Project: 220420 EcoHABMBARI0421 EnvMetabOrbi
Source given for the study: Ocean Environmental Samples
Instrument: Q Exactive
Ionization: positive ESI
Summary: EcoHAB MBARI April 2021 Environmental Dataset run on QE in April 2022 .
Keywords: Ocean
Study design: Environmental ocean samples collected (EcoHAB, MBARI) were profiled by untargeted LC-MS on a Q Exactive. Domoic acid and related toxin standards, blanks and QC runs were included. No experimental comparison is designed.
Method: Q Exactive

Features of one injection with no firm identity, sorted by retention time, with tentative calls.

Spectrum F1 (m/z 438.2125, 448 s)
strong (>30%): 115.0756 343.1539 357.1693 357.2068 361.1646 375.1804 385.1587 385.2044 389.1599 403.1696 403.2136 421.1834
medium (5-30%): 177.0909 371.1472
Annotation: Ion C22H32NO8+, likely [M+NH4]+ of C22H28O8; structure open.
Peak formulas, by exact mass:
115.0756 = C6H11O2+
177.0909 = C11H13O2+
343.1539 = C20H23O5+
357.1693 = C21H25O5+
361.1646 = C20H25O6+
375.1804 = C21H27O6+
389.1599 = C21H25O7+

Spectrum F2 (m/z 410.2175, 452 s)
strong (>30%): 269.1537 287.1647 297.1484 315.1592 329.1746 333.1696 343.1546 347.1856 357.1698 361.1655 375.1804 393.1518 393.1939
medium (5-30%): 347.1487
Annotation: Ion C21H32NO7+, likely [M+NH4]+ of C21H28O7; structure open.
Peak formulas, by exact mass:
269.1537 = C18H21O2+
287.1647 = C18H23O3+
297.1484 = C19H21O3+
315.1592 = C19H23O4+
329.1746 = C20H25O4+
333.1696 = C19H25O5+
343.1546 = C20H23O5+
347.1487 = C19H23O6+
347.1856 = C20H27O5+
357.1698 = C21H25O5+
361.1655 = C20H25O6+
375.1804 = C21H27O6+

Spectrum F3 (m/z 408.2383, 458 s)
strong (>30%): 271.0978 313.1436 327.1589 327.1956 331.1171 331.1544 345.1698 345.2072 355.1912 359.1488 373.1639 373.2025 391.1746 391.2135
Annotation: Ion C22H34NO6+, likely [M+NH4]+ of C22H30O6; structure open.
Peak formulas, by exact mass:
313.1436 = C19H21O4+
327.1589 = C20H23O4+
327.1956 = C21H27O3+
331.1544 = C19H23O5+
345.1698 = C20H25O5+
345.2072 = C21H29O4+
355.1912 = C22H27O4+
373.2025 = C22H29O5+

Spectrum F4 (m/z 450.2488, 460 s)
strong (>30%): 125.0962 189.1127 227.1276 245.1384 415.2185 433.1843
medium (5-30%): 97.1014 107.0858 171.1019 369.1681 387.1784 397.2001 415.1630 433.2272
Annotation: Ion C24H36NO7+, likely [M+NH4]+ of C24H32O7; structure open.
Peak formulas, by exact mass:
97.1014 = C7H13+
107.0858 = C8H11+
125.0962 = C8H13O+
171.1019 = C9H15O3+
189.1127 = C9H17O4+
227.1276 = C12H19O4+
245.1384 = C12H21O5+

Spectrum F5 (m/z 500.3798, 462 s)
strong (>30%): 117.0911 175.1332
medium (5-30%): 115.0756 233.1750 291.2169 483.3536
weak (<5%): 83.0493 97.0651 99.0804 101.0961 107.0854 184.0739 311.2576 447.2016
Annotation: [M+NH4]+ of C24H50O9, probably PPG (8), CC(O)COC(C)COC(C)COC(C)COC(C)COC(C)COC(C)COC(C)CO.
Peak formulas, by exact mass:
115.0756 = C6H11O2+
117.0911 = C6H13O2+
175.1332 = C9H19O3+
233.1750 = C12H25O4+
483.3536 = C24H51O9+
Ranked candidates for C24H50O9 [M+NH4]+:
PPG (8), CC(O)COC(C)COC(C)COC(C)COC(C)COC(C)COC(C)COC(C)CO, p=75%
OCCCOCCCOCCCOCCCOCCCOCCCOCCCOCCCO, p=5%
CC(O)COC(C)COC(C)COC(C)COCC(C)OCC(C)OCC(C)OCC(C)O, p=4%
something else, p=16%

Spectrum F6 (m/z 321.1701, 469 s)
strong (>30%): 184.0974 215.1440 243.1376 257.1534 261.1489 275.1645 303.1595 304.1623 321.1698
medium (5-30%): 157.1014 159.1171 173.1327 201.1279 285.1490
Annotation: Ion C18H25O5+, likely [M+H]+ of C18H24O5; structure open.
Peak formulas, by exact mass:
157.1014 = C12H13+
159.1171 = C12H15+
173.1327 = C13H17+
201.1279 = C14H17O+
215.1440 = C15H19O+
243.1376 = C16H19O2+
257.1534 = C17H21O2+
261.1489 = C16H21O3+
275.1645 = C17H23O3+
285.1490 = C18H21O3+
303.1595 = C18H23O4+
321.1698 = precursor

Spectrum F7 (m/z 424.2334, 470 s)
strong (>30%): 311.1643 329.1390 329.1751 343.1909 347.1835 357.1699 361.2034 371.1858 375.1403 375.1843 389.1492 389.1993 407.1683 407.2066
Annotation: Ion C22H34NO7+, likely [M+NH4]+ of C22H30O7; structure open.
Peak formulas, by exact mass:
311.1643 = C20H23O3+
329.1390 = C19H21O5+
329.1751 = C20H25O4+
343.1909 = C21H27O4+
357.1699 = C21H25O5+
371.1858 = C22H27O5+
407.2066 = C22H31O7+

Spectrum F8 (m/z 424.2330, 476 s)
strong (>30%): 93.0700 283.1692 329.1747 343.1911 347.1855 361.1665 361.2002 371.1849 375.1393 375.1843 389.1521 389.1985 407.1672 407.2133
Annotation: Ion C22H34NO7+, likely [M+NH4]+ of C22H30O7; structure open.
Peak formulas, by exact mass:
93.0700 = C7H9+
283.1692 = C19H23O2+
329.1747 = C20H25O4+
343.1911 = C21H27O4+
347.1855 = C20H27O5+
371.1849 = C22H27O5+

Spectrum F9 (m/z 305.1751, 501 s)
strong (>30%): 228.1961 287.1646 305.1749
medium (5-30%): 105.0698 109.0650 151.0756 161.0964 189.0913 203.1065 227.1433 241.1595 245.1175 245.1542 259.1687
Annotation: The ion is C18H25O4+.
Peak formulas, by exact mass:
105.0698 = C8H9+
109.0650 = C7H9O+
151.0756 = C9H11O2+
161.0964 = C11H13O+
189.0913 = C12H13O2+
203.1065 = C13H15O2+
227.1433 = C16H19O+
241.1595 = C17H21O+
245.1175 = C15H17O3+
245.1542 = C16H21O2+
259.1687 = C17H23O2+
287.1646 = C18H23O3+
305.1749 = precursor

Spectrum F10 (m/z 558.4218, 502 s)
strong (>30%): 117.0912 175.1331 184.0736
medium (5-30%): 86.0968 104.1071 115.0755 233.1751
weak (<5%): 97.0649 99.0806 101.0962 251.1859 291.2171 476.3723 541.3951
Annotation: By mass alone: 117.0912 C6H13O2+, 115.0755 C6H11O2+, 104.1071 C5H14NO+, 86.0968 C5H12N+. No confident formula. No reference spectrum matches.

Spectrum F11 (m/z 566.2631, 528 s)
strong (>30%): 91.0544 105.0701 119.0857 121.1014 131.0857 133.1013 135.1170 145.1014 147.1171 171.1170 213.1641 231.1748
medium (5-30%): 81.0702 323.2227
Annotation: A weak lead: SQMG 16:4, C25H40O11S, [M+NH4]+.
Peak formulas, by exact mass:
81.0702 = C6H9+
91.0544 = C7H7+
105.0701 = C8H9+
119.0857 = C9H11+
121.1014 = C9H13+
131.0857 = C10H11+
133.1013 = C10H13+
135.1170 = C10H15+
145.1014 = C11H13+
147.1171 = C11H15+
171.1170 = C13H15+
213.1641 = C16H21+
231.1748 = C16H23O+
323.2227 = C19H31O4+

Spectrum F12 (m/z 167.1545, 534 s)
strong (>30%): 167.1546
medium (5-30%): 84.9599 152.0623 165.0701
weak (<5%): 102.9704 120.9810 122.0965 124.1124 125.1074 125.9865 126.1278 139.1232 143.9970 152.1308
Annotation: Best ion formula, uncertain: C10H19N2+. This spectrum alone may not be enough to confirm it.

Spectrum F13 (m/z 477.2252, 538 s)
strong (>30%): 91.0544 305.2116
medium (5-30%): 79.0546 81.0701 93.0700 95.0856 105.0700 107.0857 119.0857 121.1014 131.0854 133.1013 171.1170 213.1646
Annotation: Likely the lipid LPG 16:4 (C22H37O9P, [M+H]+).
Peak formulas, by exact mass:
79.0546 = C6H7+
81.0701 = C6H9+
91.0544 = C7H7+
93.0700 = C7H9+
95.0856 = C7H11+
105.0700 = C8H9+
107.0857 = C8H11+
119.0857 = C9H11+
121.1014 = C9H13+
131.0854 = C10H11+
133.1013 = C10H13+
171.1170 = C13H15+
213.1646 = C16H21+
305.2116 = C19H29O3+

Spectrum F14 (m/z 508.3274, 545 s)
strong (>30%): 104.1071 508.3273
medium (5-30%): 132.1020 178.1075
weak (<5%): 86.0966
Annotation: Likely CCC=CCC=CCC=CCC=CCC=CCC(=O)OCC(O)COC(OCC[N+](C)(C)C)C(=O)[O-] or a close isomer (C28H45NO7, [M+H]+).
Peak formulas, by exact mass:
86.0966 = C5H12N+
104.1071 = C5H14NO+
132.1020 = C6H14NO2+
178.1075 = C7H16NO4+
508.3273 = precursor
Ranked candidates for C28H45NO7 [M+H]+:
CCC=CCC=CCC=CCC=CCC=CCC(=O)OCC(O)COC(OCC[N+](C)(C)C)C(=O)[O-], p=71%
something else, p=29%

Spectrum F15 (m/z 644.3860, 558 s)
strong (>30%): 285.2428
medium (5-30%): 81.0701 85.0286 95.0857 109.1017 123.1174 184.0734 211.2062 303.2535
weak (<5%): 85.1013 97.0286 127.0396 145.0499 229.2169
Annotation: Best ion formula, uncertain: C29H58NO14+.
Peak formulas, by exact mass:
81.0701 = C6H9+
85.0286 = C4H5O2+
85.1013 = C6H13+
95.0857 = C7H11+
97.0286 = C5H5O2+
109.1017 = C8H13+
123.1174 = C9H15+
127.0396 = C6H7O3+
211.2062 = C14H27O+
229.2169 = C14H29O2+
285.2428 = C17H33O3+
303.2535 = C17H35O4+

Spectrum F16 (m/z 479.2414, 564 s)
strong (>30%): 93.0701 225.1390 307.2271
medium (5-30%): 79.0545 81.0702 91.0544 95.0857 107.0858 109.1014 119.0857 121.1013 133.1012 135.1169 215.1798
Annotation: Likely the lipid LPG 16:3 (C22H39O9P, [M+H]+).
Peak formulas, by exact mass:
79.0545 = C6H7+
81.0702 = C6H9+
91.0544 = C7H7+
93.0701 = C7H9+
95.0857 = C7H11+
107.0858 = C8H11+
109.1014 = C8H13+
119.0857 = C9H11+
121.1013 = C9H13+
133.1012 = C10H13+
135.1169 = C10H15+
215.1798 = C16H23+
307.2271 = C19H31O3+

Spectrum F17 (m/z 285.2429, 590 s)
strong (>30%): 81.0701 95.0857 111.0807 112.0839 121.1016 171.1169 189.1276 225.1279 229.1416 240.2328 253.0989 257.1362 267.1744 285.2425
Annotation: The ion is C17H33O3+. A better scan would help confirm this.

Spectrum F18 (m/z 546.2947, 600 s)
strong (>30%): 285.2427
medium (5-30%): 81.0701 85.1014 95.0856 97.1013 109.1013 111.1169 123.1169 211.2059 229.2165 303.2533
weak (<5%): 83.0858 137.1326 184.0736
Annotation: A weak lead: SQMG 14:0, C23H44O11S, [M+NH4]+.
Peak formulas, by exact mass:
81.0701 = C6H9+
85.1014 = C6H13+
95.0856 = C7H11+
97.1013 = C7H13+
109.1013 = C8H13+
111.1169 = C8H15+
123.1169 = C9H15+
211.2059 = C14H27O+
229.2165 = C14H29O2+
285.2427 = C17H33O3+
303.2533 = C17H35O4+

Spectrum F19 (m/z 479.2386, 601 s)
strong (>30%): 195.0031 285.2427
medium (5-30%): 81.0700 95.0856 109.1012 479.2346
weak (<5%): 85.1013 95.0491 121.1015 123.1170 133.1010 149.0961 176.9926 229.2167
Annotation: A weak lead: LPG 14:0, C20H41O9P, [M+Na]+.
Peak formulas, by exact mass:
81.0700 = C6H9+
95.0856 = C7H11+
109.1012 = C8H13+
195.0031 = C3H9NaO6P+
285.2427 = C17H33O3+
479.2346 = precursor

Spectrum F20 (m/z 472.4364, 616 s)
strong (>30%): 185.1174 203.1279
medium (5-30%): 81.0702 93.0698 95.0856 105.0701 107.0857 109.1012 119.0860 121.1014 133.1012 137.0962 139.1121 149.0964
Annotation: Best ion formula, uncertain: C28H58NO4+.
Peak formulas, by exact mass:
81.0702 = C6H9+
93.0698 = C7H9+
95.0856 = C7H11+
105.0701 = C8H9+
107.0857 = C8H11+
109.1012 = C8H13+
119.0860 = C9H11+
121.1014 = C9H13+
133.1012 = C10H13+
137.0962 = C9H13O+
139.1121 = C9H15O+
149.0964 = C10H13O+
185.1174 = C10H17O3+
203.1279 = C10H19O4+

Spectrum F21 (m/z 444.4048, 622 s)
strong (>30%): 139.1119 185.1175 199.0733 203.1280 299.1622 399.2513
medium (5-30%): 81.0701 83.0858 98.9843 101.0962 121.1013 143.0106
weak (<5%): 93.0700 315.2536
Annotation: Ion C26H54NO4+, likely [M+NH4]+ of C26H50O4; structure open. A better scan would help confirm this.
Peak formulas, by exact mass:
81.0701 = C6H9+
83.0858 = C6H11+
101.0962 = C6H13O+
121.1013 = C9H13+
139.1119 = C9H15O+
185.1175 = C10H17O3+
203.1280 = C10H19O4+
Ranked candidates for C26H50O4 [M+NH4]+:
bis (2ethylhexyl) sebacate, CCCCC(CC)COC(=O)CCCCCCCCC(=O)OCC(CC)CCCC, p=20%
Dioctyl sebacate, CCCCCCCCOC(=O)CCCCCCCCC(=O)OCCCCCCCC, p=8%
something else, p=72%

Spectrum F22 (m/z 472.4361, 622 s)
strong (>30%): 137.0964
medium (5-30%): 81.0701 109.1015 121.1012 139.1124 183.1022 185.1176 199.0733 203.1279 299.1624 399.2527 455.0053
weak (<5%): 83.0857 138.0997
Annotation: Ion C28H58NO4+, likely [M+NH4]+ of C28H54O4; structure open. A better scan would help confirm this.
Peak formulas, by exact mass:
81.0701 = C6H9+
83.0857 = C6H11+
109.1015 = C8H13+
121.1012 = C9H13+
137.0964 = C9H13O+
139.1124 = C9H15O+
183.1022 = C10H15O3+
185.1176 = C10H17O3+
203.1279 = C10H19O4+
Ranked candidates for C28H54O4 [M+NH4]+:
10-O-decyl 1-O-octyl decanedioate, CCCCCCCCCCOC(=O)CCCCCCCCC(=O)OCCCCCCCC, p=27%
10-octadecoxy-10-oxodecanoic acid, CCCCCCCCCCCCCCCCCCOC(=O)CCCCCCCCC(=O)O, p=6%
dinonyl decanedioate, CCCCCCCCCOC(=O)CCCCCCCCC(=O)OCCCCCCCCC, p=5%
bis(7-methyloctyl) decanedioate, CC(C)CCCCCCOC(=O)CCCCCCCCC(=O)OCCCCCCC(C)C, p=3%
something else, p=59%

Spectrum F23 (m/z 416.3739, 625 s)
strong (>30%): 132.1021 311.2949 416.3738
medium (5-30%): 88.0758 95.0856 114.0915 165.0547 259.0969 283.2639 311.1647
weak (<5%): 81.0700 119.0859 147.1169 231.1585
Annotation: Tentatively CCCCCCCCCCCCCCCCCC(=O)OCCN(CCO)CCO or a related isomer (C24H49NO4, [M+H]+). Likely class: Fatty Acyls.
Peak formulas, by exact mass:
81.0700 = C6H9+
88.0758 = C4H10NO+
95.0856 = C7H11+
114.0915 = C6H12NO+
119.0859 = C9H11+
132.1021 = C6H14NO2+
147.1169 = C11H15+
231.1585 = C12H23O4+
283.2639 = C18H35O2+
311.2949 = C20H39O2+
416.3738 = precursor
Ranked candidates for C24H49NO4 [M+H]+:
CCCCCCCCCCCCCCCCCC(=O)OCCN(CCO)CCO, p=60%
something else, p=40%

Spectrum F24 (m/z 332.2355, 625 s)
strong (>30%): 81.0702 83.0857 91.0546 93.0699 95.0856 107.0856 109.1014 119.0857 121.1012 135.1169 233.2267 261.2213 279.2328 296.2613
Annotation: By mass alone: 135.1169 C10H15+, 121.1012 C9H13+, 119.0857 C9H11+, 109.1014 C8H13+, 107.0856 C8H11+, 95.0856 C7H11+, 93.0699 C7H9+, 91.0546 C7H7+, 83.0857 C6H11+, 81.0702 C6H9+. Ranked ion formulas (unconfirmed): C17H35NO3P+ (score 0.09, explains 91%). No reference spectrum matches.

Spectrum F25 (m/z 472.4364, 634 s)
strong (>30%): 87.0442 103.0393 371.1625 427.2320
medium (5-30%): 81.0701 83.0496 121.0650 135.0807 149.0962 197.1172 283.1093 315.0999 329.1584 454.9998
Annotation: Ion C28H58NO4+, likely [M+NH4]+ of C28H54O4; structure open. A better scan would help confirm this.
Peak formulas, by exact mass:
81.0701 = C6H9+
83.0496 = C5H7O+
87.0442 = C4H7O2+
103.0393 = C4H7O3+
121.0650 = C8H9O+
135.0807 = C9H11O+
149.0962 = C10H13O+
197.1172 = C11H17O3+

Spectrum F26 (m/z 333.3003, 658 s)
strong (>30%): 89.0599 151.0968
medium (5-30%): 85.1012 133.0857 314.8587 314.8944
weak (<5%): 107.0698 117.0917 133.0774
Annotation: Tentatively 2-[2-(2-tridecoxyethoxy)ethoxy]ethanol, CCCCCCCCCCCCCOCCOCCOCCO or a related isomer (C19H40O4, [M+H]+).
Peak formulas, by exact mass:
85.1012 = C6H13+
107.0698 = C4H11O3+
151.0968 = C6H15O4+
Ranked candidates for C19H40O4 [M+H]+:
2-[2-(2-tridecoxyethoxy)ethoxy]ethanol, CCCCCCCCCCCCCOCCOCCOCCO, p=61%
2-[2-[2-(11-methyldodecoxy)ethoxy]ethoxy]ethanol, CC(C)CCCCCCCCCCOCCOCCOCCO, p=4%
something else, p=35%

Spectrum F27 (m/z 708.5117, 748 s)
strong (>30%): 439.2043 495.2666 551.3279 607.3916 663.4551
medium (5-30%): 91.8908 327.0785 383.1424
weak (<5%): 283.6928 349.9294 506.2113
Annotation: Neutral losses: C2H7N to 663.4551. Ranked ion formulas (unconfirmed): C44H71NO4P+ (score 0.15, explains 87%). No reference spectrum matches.

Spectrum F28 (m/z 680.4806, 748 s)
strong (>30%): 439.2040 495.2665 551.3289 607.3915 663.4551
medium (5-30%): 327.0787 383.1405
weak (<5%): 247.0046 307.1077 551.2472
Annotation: [M+NH4]+ of C42H63O4P, probably Tris(2,4-di-tert-butylphenyl)phosphate, CC(C)(C)c1ccc(OP(=O)(Oc2ccc(C(C)(C)C)cc2C(C)(C)C)Oc2ccc(C(C)(C)C)cc2C(C)(C)C)c(C(C)(C)C)c1.
Peak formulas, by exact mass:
327.0787 = C18H16O4P+
383.1405 = C22H24O4P+
439.2040 = C26H32O4P+
495.2665 = C30H40O4P+
551.3289 = C34H48O4P+
607.3915 = C38H56O4P+
663.4551 = C42H64O4P+
Ranked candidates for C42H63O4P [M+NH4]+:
Tris(2,4-di-tert-butylphenyl)phosphate, CC(C)(C)c1ccc(OP(=O)(Oc2ccc(C(C)(C)C)cc2C(C)(C)C)Oc2ccc(C(C)(C)C)cc2C(C)(C)C)c(C(C)(C)C)c1, p=84%
something else, p=16%

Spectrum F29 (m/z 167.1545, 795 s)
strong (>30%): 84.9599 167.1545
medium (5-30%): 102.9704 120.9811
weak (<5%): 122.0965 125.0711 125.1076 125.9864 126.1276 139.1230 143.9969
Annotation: Best ion formula, uncertain: C10H19N2+. This spectrum alone may not be enough to confirm it.
